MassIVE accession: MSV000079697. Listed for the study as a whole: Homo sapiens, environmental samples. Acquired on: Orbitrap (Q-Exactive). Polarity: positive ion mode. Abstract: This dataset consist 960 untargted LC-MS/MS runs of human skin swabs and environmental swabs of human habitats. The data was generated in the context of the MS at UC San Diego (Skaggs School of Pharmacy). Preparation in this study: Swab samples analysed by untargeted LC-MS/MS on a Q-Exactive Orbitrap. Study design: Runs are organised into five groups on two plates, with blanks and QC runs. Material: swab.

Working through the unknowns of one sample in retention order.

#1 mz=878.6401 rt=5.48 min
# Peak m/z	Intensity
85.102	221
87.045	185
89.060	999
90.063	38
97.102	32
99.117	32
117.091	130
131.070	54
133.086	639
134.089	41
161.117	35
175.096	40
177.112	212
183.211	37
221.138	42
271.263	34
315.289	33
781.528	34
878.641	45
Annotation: Main product ions: 177.112 C8H17O4+, 133.086 C6H13O3+, 117.091 C6H13O2+, 89.060 C4H9O2+, 87.045 C4H7O2+, 85.102 C6H13+. [M+NH4]+ of C43H88O16; a weak lead is CCCCCCCCCCCCCOCCOCCOCCOCCOCCOCCOCCOCCOCCOCCOCCOCCOCCOCCOCCO or something close to it.
Possible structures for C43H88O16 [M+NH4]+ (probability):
CCCCCCCCCCCCCOCCOCCOCCOCCOCCOCCOCCOCCOCCOCCOCCOCCOCCOCCOCCO (0.14)
other (0.86)

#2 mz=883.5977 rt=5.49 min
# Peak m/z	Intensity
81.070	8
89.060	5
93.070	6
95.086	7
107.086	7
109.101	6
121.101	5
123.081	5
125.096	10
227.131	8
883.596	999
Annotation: Ion C43H88NaO16+, likely [M+Na]+ of C43H88O16; structure open. This ion alone may not settle the call.

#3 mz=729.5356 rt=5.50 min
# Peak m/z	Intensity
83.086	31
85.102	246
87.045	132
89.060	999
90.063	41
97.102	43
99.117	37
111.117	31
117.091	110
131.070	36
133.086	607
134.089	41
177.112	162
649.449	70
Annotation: Ion C37H77O13+, likely [M+H]+ of C37H76O13; structure open. Likely class: Organooxygen compounds. A better scan would help confirm this.
Possible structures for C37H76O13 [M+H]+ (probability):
CCCCCCCCCCCCCOCCOCCOCCOCCOCCOCCOCCOCCOCCOCCOCCOCCO (0.15)
other (0.85)
